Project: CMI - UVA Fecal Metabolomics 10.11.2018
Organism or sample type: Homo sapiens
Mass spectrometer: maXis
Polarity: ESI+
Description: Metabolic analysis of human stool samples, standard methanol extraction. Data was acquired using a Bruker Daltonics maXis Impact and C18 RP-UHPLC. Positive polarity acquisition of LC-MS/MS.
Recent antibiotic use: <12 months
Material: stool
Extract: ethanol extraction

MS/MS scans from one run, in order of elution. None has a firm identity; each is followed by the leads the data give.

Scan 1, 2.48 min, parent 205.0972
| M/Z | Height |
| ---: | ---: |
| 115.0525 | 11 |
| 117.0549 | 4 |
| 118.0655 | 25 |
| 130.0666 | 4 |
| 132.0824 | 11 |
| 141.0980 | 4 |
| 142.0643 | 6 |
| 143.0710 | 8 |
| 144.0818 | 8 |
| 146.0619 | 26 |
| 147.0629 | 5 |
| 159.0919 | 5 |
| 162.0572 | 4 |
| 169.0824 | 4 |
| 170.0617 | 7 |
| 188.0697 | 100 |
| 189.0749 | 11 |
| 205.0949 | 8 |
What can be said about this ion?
Tentatively Tryptophan, NC(Cc1c[nH]c2ccccc12)C(=O)O (C11H12N2O2, [M+H]+). A better scan would help confirm this.
Peak assignments: 118.0655 = C8H8N+ loss of C3H5NO2 | 142.0643 = C10H8N+ loss of CH5NO2 | 159.0919 = C10H11N2+ loss of CH2O2 | 188.0697 = C11H10NO2+ loss of NH3 | 205.0949 = C11H13N2O2+ precursor
Chance of each structure for C11H12N2O2 [M+H]+: 0.58 Tryptophan, NC(Cc1c[nH]c2ccccc12)C(=O)O | 0.09 2-(1H-indol-3-ylmethylamino)acetic acid, O=C(O)CNCc1c[nH]c2ccccc12 | 0.33 not listed

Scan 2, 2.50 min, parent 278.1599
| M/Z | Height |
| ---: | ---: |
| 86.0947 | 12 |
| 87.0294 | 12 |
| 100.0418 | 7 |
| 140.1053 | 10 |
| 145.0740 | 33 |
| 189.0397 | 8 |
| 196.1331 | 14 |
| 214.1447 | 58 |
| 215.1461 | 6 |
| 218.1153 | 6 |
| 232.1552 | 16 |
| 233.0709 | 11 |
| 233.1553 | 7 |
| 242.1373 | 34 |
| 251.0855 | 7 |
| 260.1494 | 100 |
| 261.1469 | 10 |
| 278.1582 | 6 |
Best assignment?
Composition C12H24NO6+; not identified further. A better scan would help confirm this.
Peak assignments: 196.1331 = C11H18NO2+ loss of CH6O4 | 242.1373 = C12H20NO4+ loss of 2 H2O | 260.1494 = C12H22NO5+ loss of H2O | 278.1582 = C12H24NO6+ precursor

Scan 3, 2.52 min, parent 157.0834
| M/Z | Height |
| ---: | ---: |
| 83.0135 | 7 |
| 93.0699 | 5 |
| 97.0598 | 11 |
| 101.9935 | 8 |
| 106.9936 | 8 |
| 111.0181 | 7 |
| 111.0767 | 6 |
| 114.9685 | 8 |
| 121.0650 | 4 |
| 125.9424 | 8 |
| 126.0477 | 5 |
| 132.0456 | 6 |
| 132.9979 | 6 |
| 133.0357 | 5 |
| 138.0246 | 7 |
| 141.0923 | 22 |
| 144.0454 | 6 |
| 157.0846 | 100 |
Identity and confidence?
Tentative composition C6H14NaO3+. This spectrum alone may not be enough to confirm it.

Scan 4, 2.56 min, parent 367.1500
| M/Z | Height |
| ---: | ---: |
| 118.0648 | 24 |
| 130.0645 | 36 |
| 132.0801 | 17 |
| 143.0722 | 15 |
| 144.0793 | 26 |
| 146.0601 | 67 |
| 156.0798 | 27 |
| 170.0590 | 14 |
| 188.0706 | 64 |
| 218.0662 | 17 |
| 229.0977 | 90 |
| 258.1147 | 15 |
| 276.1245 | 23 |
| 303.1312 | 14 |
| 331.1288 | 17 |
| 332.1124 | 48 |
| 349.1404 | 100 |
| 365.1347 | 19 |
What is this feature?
Tentatively 1-beta-D-Glucopyranosyl-L-tryptophan, NC(Cc1cn(C2OC(CO)C(O)C(O)C2O)c2ccccc12)C(=O)O (C17H22N2O7, [M+H]+).
Peak assignments: 118.0648 = C8H8N+ | 130.0645 = C9H8N+ | 132.0801 = C9H10N+ | 143.0722 = C10H9N+• | 146.0601 = C9H8NO+ | 156.0798 = C11H10N+ | 170.0590 = C11H8NO+ | 188.0706 = C11H10NO2+ | 218.0662 = C8H12NO6+ | 229.0977 = C13H13N2O2+ | 303.1312 = C13H21NO7+• | 331.1288 = C17H19N2O5+ loss of 2 H2O | 332.1124 = C17H18NO6+ loss of H2O + NH3
Chance of each structure for C17H22N2O7 [M+H]+: 0.69 1-beta-D-Glucopyranosyl-L-tryptophan, NC(Cc1cn(C2OC(CO)C(O)C(O)C2O)c2ccccc12)C(=O)O | 0.09 Tryptophan 2-C-mannoside, NC(Cc1c(C2OC(CO)C(O)C(O)C2O)[nH]c2ccccc12)C(=O)O | 0.22 not listed

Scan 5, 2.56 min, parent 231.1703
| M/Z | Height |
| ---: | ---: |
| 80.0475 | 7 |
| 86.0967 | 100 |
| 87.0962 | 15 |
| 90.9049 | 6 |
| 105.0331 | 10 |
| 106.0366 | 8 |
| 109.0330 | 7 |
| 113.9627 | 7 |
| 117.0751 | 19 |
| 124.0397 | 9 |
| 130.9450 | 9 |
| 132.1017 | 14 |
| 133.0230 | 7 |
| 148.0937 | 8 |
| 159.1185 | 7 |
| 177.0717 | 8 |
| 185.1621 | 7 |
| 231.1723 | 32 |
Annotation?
C11H23N2O3+; most likely C11H22N2O3 as [M+H]+. No structure assigned.
Peak assignments: 86.0967 = C5H12N+ | 105.0331 = C7H5O+ | 124.0397 = C6H6NO2+ | 132.1017 = C6H14NO2+ loss of C5H9NO | 231.1723 = C11H23N2O3+ precursor

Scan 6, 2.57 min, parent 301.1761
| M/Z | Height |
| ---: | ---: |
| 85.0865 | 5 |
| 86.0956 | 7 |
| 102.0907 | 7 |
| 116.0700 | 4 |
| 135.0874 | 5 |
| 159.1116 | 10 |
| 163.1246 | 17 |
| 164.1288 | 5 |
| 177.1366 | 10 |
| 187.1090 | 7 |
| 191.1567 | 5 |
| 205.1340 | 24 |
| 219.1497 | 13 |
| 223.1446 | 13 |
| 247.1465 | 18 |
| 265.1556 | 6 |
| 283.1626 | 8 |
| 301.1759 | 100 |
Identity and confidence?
Tentative composition C14H25N2O5+. This spectrum alone may not be enough to confirm it.

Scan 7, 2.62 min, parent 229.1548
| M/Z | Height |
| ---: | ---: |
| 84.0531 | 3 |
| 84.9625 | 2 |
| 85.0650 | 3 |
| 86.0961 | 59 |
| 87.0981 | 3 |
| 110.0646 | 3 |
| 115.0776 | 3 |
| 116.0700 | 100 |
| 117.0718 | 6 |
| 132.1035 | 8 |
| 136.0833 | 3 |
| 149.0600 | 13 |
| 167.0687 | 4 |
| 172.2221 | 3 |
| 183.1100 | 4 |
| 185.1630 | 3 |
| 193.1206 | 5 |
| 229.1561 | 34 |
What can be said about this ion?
[M+H]+ of C11H20N2O3; a weak lead is H-Ile-Pro-OH, CCC(C)C(N)C(=O)N1CCCC1C(=O)O or something close to it. Class: Carboxylic acids and derivatives.
Peak assignments: 86.0961 = C5H12N+ | 116.0700 = C5H10NO2+ | 229.1561 = C11H21N2O3+ precursor
Chance of each structure for C11H20N2O3 [M+H]+: 0.14 H-Ile-Pro-OH, CCC(C)C(N)C(=O)N1CCCC1C(=O)O | 0.09 Leucylproline, CC(C)CC(N)C(=O)N1CCCC1C(=O)O | 0.77 not listed

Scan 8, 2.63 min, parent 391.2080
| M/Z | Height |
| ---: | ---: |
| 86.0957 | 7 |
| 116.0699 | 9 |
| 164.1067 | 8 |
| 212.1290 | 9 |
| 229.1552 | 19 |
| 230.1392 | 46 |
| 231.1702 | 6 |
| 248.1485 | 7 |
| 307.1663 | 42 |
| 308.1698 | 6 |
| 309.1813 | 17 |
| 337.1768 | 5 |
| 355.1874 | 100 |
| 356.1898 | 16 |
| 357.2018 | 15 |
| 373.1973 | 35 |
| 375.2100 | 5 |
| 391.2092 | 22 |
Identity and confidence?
C17H31N2O8+; most likely C17H30N2O8 as [M+H]+. No structure assigned.

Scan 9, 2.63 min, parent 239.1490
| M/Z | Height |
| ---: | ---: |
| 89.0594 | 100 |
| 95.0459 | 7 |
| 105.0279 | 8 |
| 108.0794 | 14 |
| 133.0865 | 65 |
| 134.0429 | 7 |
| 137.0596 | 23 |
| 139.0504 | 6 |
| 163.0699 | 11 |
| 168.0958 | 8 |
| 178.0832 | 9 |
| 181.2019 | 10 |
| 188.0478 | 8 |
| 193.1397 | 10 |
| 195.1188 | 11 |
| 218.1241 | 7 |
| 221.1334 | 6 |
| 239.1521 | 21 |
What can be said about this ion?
[M+H]+ of C10H22O6; a weak lead is pentaethylene glycol, OCCOCCOCCOCCOCCO or something close to it. Class: Organooxygen compounds.
Peak assignments: 89.0594 = C4H9O2+ | 133.0865 = C6H13O3+ | 137.0596 = C8H9O2+
Chance of each structure for C10H22O6 [M+H]+: 0.43 pentaethylene glycol, OCCOCCOCCOCCOCCO | 0.57 not listed

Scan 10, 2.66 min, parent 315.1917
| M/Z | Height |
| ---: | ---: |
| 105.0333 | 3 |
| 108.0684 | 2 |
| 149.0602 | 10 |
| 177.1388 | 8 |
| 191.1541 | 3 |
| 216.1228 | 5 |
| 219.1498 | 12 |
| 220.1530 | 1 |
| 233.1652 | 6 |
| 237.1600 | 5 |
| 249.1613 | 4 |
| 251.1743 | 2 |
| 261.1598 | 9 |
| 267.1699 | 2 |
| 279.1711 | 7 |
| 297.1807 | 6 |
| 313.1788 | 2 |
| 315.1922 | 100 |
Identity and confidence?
Tentative composition C15H27N2O5+. This spectrum alone may not be enough to confirm it.
Peak assignments: 105.0333 = C7H5O+ | 108.0684 = C6H8N2+• | 149.0602 = C9H9O2+ | 177.1388 = C11H17N2+ | 191.1541 = C12H19N2+ | 216.1228 = C10H18NO4+ loss of C5H9NO | 219.1498 = C13H19N2O+ loss of C2H8O4 | 233.1652 = C14H21N2O+ loss of CH6O4 | 237.1600 = C13H21N2O2+ loss of C2H6O3 | 251.1743 = C14H23N2O2+ loss of CH2O2 + H2O | 261.1598 = C15H21N2O2+ loss of 3 H2O | 267.1699 = C14H23N2O3+ loss of CH4O2 | 297.1807 = C15H25N2O4+ loss of H2O | 315.1922 = C15H27N2O5+ precursor

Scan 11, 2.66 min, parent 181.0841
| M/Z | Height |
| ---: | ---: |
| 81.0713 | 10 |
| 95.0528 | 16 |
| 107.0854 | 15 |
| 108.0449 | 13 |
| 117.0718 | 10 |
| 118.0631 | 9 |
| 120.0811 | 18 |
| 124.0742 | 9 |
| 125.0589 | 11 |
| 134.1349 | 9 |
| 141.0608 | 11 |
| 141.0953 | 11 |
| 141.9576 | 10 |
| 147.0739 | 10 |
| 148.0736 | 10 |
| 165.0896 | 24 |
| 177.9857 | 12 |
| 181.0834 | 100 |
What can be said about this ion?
Low-mass fragments fit 107.0854 C8H11+. Formula: undetermined. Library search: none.

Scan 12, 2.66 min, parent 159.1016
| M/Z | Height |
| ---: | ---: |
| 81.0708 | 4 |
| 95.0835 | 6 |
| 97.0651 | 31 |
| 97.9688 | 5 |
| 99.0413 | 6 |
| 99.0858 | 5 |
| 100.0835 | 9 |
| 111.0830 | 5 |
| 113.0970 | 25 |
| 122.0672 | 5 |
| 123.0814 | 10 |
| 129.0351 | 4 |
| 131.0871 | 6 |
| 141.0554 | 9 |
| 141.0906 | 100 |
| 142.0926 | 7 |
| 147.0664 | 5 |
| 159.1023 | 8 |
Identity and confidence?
C8H15O3+; most likely C8H14O3 as [M+H]+. No structure assigned. A better scan would help confirm this.
Peak assignments: 97.0651 = C6H9O+ loss of C2H6O2 | 141.0906 = C8H13O2+ loss of H2O | 159.1023 = C8H15O3+ precursor

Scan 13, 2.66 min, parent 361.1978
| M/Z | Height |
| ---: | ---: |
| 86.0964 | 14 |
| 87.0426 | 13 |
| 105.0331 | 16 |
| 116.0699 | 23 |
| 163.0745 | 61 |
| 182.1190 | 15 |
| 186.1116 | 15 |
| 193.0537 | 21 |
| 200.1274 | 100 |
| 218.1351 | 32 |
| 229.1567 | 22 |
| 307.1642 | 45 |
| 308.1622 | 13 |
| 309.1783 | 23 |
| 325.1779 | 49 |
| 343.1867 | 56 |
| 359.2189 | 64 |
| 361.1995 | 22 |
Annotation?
C16H29N2O7+; most likely C16H28N2O7 as [M+H]+. No structure assigned.
Peak assignments: 86.0964 = C5H12N+ | 105.0331 = C7H5O+ | 116.0699 = C5H10NO2+ | 163.0745 = C10H11O2+ | 186.1116 = C9H16NO3+ | 200.1274 = C10H18NO3+ | 307.1642 = C16H23N2O4+ loss of 3 H2O | 343.1867 = C16H27N2O6+ loss of H2O | 361.1995 = C16H29N2O7+ precursor

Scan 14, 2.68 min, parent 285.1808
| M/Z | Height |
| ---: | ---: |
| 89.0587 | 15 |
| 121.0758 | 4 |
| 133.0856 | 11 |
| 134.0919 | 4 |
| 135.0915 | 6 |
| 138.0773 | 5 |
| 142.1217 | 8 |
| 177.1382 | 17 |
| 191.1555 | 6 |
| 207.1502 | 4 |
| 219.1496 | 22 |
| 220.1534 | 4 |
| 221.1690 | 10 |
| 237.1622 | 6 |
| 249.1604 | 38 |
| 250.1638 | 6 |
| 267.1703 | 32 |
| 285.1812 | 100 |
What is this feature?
C14H25N2O4+; most likely C14H24N2O4 as [M+H]+. No structure assigned.
Peak assignments: 121.0758 = C7H9N2+ | 135.0915 = C8H11N2+ | 142.1217 = C8H16NO+ | 177.1382 = C11H17N2+ | 219.1496 = C13H19N2O+ loss of CH6O3 | 267.1703 = C14H23N2O3+ loss of H2O | 285.1812 = C14H25N2O4+ precursor

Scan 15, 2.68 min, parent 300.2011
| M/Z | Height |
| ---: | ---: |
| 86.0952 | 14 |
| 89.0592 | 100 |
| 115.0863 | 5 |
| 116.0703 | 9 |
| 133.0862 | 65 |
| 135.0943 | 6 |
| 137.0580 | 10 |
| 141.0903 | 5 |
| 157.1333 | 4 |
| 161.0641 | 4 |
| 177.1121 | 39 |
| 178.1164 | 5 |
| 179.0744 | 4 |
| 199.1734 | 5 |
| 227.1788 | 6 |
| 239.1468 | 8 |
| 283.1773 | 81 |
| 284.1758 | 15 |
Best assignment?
Tentatively Hexaethylene glycol, OCCOCCOCCOCCOCCOCCO (C12H26O7, [M+NH4]+). A better scan would help confirm this.
Peak assignments: 89.0592 = C4H9O2+ | 133.0862 = C6H13O3+ | 141.0903 = C8H13O2+
Chance of each structure for C12H26O7 [M+NH4]+: 0.54 Hexaethylene glycol, OCCOCCOCCOCCOCCOCCO | 0.46 not listed

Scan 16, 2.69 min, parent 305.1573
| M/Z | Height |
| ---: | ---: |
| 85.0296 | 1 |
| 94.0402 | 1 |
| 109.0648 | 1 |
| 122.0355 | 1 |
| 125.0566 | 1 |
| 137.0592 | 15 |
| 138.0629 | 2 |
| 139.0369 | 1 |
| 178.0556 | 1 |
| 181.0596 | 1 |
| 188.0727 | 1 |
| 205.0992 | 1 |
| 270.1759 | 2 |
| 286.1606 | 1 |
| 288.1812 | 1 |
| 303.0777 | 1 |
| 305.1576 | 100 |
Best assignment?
[M+Na]+ of C12H26O7, probably Hexaethylene glycol, OCCOCCOCCOCCOCCOCCO. Another ion of the same compound would help confirm this.
Peak assignments: 109.0648 = C7H9O+ | 125.0566 = C5H10NaO2+ | 137.0592 = C8H9O2+ | 305.1576 = C12H26NaO7+ precursor

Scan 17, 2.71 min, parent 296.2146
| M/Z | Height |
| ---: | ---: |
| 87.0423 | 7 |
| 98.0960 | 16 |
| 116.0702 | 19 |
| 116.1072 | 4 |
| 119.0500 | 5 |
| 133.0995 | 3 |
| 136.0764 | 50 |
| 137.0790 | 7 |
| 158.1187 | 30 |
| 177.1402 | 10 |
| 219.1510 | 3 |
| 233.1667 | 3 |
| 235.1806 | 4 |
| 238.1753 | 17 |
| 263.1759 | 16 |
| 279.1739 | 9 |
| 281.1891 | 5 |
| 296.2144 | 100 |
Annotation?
Low-mass fragments fit 98.0960 C6H12N+. Formula: undetermined. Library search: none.

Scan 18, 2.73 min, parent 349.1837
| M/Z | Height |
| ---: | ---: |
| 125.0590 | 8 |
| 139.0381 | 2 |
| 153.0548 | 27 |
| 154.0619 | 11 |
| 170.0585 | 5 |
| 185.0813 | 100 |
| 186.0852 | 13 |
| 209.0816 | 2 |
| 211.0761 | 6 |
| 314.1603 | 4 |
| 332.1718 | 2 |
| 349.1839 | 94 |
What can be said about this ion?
[M+Na]+ of C14H30O8, probably heptaethylene glycol, OCCOCCOCCOCCOCCOCCOCCO. Another ion of the same compound would help confirm this.
Peak assignments: 125.0590 = C7H9O2+ | 153.0548 = C8H9O3+ | 154.0619 = C8H10O3+• | 185.0813 = C9H13O4+ | 349.1839 = C14H30NaO8+ precursor

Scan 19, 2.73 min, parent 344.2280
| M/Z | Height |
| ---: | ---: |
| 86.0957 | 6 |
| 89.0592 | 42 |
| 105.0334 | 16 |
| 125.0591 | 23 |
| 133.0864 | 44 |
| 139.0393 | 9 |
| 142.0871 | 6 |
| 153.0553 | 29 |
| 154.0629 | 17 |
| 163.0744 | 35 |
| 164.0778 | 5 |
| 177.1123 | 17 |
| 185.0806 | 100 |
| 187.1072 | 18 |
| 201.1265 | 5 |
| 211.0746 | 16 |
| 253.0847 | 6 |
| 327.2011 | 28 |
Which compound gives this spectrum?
[M+NH4]+ of C14H30O8, probably heptaethylene glycol, OCCOCCOCCOCCOCCOCCOCCO.
Peak assignments: 89.0592 = C4H9O2+ from *CCOCCO | 105.0334 = C7H5O+ | 125.0591 = C7H9O2+ | 133.0864 = C6H13O3+ from *CCOCCOCCO | 139.0393 = C7H7O3+ | 153.0553 = C8H9O3+ | 154.0629 = C8H10O3+• | 163.0744 = C10H11O2+ | 177.1123 = C8H17O4+ from *CCOCCOCCOCCO | 185.0806 = C9H13O4+ | 327.2011 = C14H31O8+ loss of NH3
Chance of each structure for C14H30O8 [M+NH4]+: 0.83 heptaethylene glycol, OCCOCCOCCOCCOCCOCCOCCO | 0.17 not listed

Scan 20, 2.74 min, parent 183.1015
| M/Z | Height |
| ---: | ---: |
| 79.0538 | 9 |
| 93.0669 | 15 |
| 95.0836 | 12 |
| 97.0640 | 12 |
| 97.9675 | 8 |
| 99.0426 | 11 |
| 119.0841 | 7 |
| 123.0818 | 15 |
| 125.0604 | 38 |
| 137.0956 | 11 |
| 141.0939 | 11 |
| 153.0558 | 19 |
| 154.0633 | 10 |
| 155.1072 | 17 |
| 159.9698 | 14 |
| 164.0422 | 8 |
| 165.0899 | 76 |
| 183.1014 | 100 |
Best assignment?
C10H15O3+; most likely C10H14O3 as [M+H]+. No structure assigned. A better scan would help confirm this.
Peak assignments: 79.0538 = C6H7+ | 97.0640 = C6H9O+ loss of C4H6O2 | 125.0604 = C7H9O2+ loss of C3H6O | 137.0956 = C9H13O+ loss of CH2O2 | 155.1072 = C9H15O2+ loss of CO | 165.0899 = C10H13O2+ loss of H2O | 183.1014 = C10H15O3+ precursor

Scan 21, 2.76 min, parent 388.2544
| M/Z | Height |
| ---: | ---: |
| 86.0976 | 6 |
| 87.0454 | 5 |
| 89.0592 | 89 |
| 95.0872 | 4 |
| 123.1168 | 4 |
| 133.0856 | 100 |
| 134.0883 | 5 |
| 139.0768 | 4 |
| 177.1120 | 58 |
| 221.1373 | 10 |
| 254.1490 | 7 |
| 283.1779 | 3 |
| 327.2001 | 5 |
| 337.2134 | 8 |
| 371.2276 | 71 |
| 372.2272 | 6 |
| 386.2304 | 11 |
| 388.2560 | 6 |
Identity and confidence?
[M+NH4]+ of C16H34O9, probably Octaethylene glycol, OCCOCCOCCOCCOCCOCCOCCOCCO.
Peak assignments: 89.0592 = C4H9O2+ from *CCOCCO | 133.0856 = C6H13O3+ from *CCOCCOCCO | 177.1120 = C8H17O4+ from *CCOCCOCCOCCO | 327.2001 = C14H31O8+ from *OCCOCCOCCOCCOCCOCCOCCO | 371.2276 = C16H35O9+ loss of NH3 | 388.2560 = C16H38NO9+ precursor
Chance of each structure for C16H34O9 [M+NH4]+: 0.88 Octaethylene glycol, OCCOCCOCCOCCOCCOCCOCCOCCO | 0.12 not listed

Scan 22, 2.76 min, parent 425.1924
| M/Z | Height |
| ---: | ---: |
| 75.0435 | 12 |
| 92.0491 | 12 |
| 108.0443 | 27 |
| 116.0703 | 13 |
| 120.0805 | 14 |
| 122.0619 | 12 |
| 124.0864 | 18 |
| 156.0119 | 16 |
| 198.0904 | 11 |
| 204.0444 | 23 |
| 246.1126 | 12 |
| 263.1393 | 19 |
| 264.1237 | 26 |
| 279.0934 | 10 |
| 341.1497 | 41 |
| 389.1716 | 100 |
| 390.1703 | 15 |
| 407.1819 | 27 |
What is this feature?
C20H29N2O8+; most likely C20H28N2O8 as [M+H]+. No structure assigned.
Peak assignments: 75.0435 = C3H7O2+ | 92.0491 = C6H6N+ | 108.0443 = C6H6NO+ | 116.0703 = C5H10NO2+ | 120.0805 = C8H10N+ | 198.0904 = C13H12NO+ | 246.1126 = C14H16NO3+ | 263.1393 = C14H19N2O3+ | 341.1497 = C19H21N2O4+ loss of CH8O4 | 407.1819 = C20H27N2O7+ loss of H2O
Chance of each structure for C20H28N2O8 [M+H]+: 0.11 O=C(CNC(Cc1ccccc1)C(=O)N1CCCC1C(=O)O)C(O)C(O)C(O)CO (in silico) | 0.04 O=C(O)C1CCCN1C(=O)C(Cc1ccccc1)NCC1(O)OC(CO)C(O)C1O (in silico) | 0.85 not listed

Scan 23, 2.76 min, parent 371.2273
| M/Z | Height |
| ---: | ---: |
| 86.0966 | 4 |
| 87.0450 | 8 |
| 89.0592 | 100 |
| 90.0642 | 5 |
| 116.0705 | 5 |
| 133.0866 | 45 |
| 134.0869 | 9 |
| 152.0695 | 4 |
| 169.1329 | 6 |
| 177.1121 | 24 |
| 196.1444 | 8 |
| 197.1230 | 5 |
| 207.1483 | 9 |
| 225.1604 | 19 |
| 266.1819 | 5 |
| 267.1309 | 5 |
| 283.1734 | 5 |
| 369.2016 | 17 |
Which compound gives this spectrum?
Tentative composition C16H35O9+.
Peak assignments: 89.0592 = C4H9O2+ | 133.0866 = C6H13O3+ | 177.1121 = C8H17O4+

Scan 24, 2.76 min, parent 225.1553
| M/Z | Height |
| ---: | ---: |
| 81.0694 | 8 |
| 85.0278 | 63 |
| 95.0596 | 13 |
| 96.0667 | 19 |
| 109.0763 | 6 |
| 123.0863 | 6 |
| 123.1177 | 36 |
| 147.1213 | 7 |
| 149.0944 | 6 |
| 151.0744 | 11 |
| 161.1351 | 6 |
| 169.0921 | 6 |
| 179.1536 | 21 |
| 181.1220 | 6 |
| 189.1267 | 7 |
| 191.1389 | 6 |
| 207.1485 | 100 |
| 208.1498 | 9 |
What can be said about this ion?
Formula: undetermined. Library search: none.

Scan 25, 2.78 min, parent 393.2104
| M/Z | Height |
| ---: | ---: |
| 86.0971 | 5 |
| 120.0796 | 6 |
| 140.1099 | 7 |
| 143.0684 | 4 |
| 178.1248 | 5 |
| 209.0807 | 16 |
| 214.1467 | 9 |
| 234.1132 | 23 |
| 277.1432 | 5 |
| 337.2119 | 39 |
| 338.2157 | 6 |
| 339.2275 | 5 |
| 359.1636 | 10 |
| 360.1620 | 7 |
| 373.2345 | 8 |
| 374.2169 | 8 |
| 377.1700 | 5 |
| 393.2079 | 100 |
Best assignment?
Formula: undetermined. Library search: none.
